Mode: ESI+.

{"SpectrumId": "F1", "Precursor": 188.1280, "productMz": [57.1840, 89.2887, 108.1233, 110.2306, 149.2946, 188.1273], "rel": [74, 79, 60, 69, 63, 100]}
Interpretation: Ion formula C9H18NO3+; adduct and structure open. This scan alone may not settle the call. Much of the strong signal is not assigned to this ion. Retention 5.3 min. Energy setting: 50.

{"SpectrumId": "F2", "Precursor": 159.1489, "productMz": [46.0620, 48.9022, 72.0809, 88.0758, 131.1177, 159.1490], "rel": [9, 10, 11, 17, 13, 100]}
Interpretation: Likely formula C8H18N2O ([M+H]+, ion C8H19N2O+). Retention 5.3 min. Energy setting: 50.
Annotated peaks: 159.1490 = C8H19N2O+ (precursor); 131.1177 = C6H15N2O+; 88.0758 = C4H10NO+; 72.0809 = C4H10N+
Candidates for C8H18N2O [M+H]+, with the chance of each: 0.07 N-isobutyrylputrescine, CC(C)C(=O)NCCCCN; 0.03 2,5-diaminooctan-3-one, CCCC(N)CC(=O)C(C)N; 0.90 not listed

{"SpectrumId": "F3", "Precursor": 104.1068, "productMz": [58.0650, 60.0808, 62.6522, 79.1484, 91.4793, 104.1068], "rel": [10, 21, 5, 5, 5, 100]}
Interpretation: Choline, C[N+](C)(C)CCO; C5H14NO, [M]+. No standard was run. Likely class: Organonitrogen compounds. Retention 5.3 min. Energy setting: 50.
Annotated peaks: 104.1068 = C5H14NO+ (precursor); 60.0808 = C3H10N+ protonated trimethylamine; 58.0650 = C3H8N+ dimethyliminium
Candidates for C5H14NO [M]+, with the chance of each: 0.93 Choline, C[N+](C)(C)CCO; 0.07 not listed

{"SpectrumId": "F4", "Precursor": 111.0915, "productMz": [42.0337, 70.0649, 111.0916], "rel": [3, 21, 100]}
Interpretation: Ion formula C6H11N2+; adduct and structure open. This scan alone may not settle the call. Retention 5.3 min. Energy setting: 50.
Annotated peaks: 111.0916 = C6H11N2+ (precursor); 70.0649 = C4H8N+; 42.0337 = C2H4N+

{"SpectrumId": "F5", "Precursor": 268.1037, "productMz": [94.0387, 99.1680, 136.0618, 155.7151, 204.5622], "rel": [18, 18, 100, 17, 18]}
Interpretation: Ion formula C10H14N5O4+; adduct and structure open. This scan alone may not settle the call. Retention 5.3 min. Energy setting: 50.
Annotated peaks: 136.0618 = C5H6N5+
Candidates for C10H13N5O4 [M+H]+, with the chance of each: 0.22 2-(hydroxymethyl)-5-(2-imino-1H-purin-9-yl)oxolane-3,4-diol, N=c1nc2c(c[nH]1)ncn2C1OC(CO)C(O)C1O; 0.05 Adenosine, Nc1ncnc2c1ncn2C1OC(CO)C(O)C1O; 0.04 2-(6-aminopurin-9-yl)oxane-3,4,5-triol, Nc1ncnc2c1ncn2C1OCC(O)C(O)C1O; 0.69 not listed

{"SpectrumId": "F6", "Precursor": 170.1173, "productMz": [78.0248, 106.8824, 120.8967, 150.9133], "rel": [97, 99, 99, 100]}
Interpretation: Best ion formula, uncertain: C9H16NO2+. Much of the strong signal is not assigned to this ion. Retention 5.3 min. Energy setting: 50.

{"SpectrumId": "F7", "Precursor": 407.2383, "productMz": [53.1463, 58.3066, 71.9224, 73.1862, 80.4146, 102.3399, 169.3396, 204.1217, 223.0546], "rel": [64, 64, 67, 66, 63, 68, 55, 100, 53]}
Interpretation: Ion formula C18H35N2O8+; adduct and structure open. This scan alone may not settle the call. Much of the strong signal is not assigned to this ion. Retention 5.3 min. Energy setting: 50.

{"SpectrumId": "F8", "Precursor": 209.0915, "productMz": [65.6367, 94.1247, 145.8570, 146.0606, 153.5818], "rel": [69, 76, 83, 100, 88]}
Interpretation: Best ion formula, uncertain: C10H13N2O3+. Much of the strong signal is not assigned to this ion. Retention 5.3 min. Energy setting: 50.

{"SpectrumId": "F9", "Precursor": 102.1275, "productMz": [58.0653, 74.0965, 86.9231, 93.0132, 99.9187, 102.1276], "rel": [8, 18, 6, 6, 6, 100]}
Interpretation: Likely formula C6H15N ([M+H]+, ion C6H16N+). Likely class: Organonitrogen compounds. Retention 5.3 min. Energy setting: 50.
Annotated peaks: 102.1276 = C6H16N+ (precursor); 74.0965 = C4H12N+; 58.0653 = C3H8N+
Candidates for C6H15N [M+H]+, with the chance of each: 0.41 Triethylamine, CCN(CC)CC; 0.15 hexylamine, CCCCCCN; 0.04 1,3-Dimethylbutylamine, CC(C)CC(C)N; 0.40 not listed

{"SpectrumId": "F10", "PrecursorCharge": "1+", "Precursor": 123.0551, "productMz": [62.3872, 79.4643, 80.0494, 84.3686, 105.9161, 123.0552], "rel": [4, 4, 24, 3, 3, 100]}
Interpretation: Tentatively Nicotinamide, NC(=O)c1cccnc1 (C6H6N2O, [M+H]+). This scan alone may not settle the call. Retention 5.3 min. Energy setting: 50.
Annotated peaks: 123.0552 = C6H7N2O+ (precursor); 80.0494 = C5H6N+
Candidates for C6H6N2O [M+H]+, with the chance of each: 0.56 Nicotinamide, NC(=O)c1cccnc1; 0.12 Isonicotinamide, NC(=O)c1ccncc1; 0.32 not listed

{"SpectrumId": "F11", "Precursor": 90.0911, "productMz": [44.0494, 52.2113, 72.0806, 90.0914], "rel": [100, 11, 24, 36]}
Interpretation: Likely formula C4H11NO ([M+H]+, ion C4H12NO+). Likely class: Organonitrogen compounds. Retention 5.3 min. Energy setting: 50.
Annotated peaks: 90.0914 = C4H12NO+ (precursor); 72.0806 = C4H10N+; 44.0494 = C2H6N+
Candidates for C4H11NO [M+H]+, with the chance of each: 0.38 Dimethylethanolamine, CN(C)CCO; 0.12 2-(ethylamino)ethanol, CCNCCO; 0.04 3-(methylamino)propan-1-ol, CNCCCO; 0.46 not listed

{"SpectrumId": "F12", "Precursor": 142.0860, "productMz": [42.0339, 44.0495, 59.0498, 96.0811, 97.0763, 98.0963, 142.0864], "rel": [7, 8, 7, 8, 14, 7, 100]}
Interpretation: Likely formula C7H11NO2 ([M+H]+, ion C7H12NO2+). Retention 5.3 min. Energy setting: 50.
Annotated peaks: 142.0864 = C7H12NO2+ (precursor); 98.0963 = C6H12N+; 96.0811 = C6H10N+; 59.0498 = C3H7O+; 44.0495 = C2H6N+; 42.0339 = C2H4N+

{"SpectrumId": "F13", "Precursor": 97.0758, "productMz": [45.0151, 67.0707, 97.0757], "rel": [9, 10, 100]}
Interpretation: Ion formula C5H9N2+; adduct and structure open. This scan alone may not settle the call. Retention 5.3 min. Energy setting: 50.

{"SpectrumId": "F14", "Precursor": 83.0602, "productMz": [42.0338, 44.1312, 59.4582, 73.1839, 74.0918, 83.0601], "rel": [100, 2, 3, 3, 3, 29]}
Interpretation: Ion formula C4H7N2+; adduct and structure open. This scan alone may not settle the call. Retention 5.3 min. Energy setting: 50.
Annotated peaks: 83.0601 = C4H7N2+ (precursor); 42.0338 = C2H4N+

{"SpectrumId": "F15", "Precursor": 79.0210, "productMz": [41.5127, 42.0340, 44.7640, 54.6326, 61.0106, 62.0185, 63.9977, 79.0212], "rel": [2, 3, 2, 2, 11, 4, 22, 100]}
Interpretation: Likely Dimethyl sulfoxide, C[S+](C)[O-] (C2H6OS, [M+H]+). Retention 5.3 min. Energy setting: 50.
Annotated peaks: 79.0212 = C2H7OS+ (precursor); 61.0106 = C2H5S+
Candidates for C2H6OS [M+H]+, with the chance of each: 0.90 Dimethyl sulfoxide, C[S+](C)[O-]; 0.10 not listed

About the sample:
Organism or sample type: Homo sapiens (uninfected)
MS platform: Thermo Orbitrap Exploris 240
Sample: time: 12 h; material: red blood cells; health: uninfected; treatment: vehicle (DMSO); chromatography: HILIC; Atlantis Premier BEH Z-HILIC (100 x 2.1mm, 1.7um)
Data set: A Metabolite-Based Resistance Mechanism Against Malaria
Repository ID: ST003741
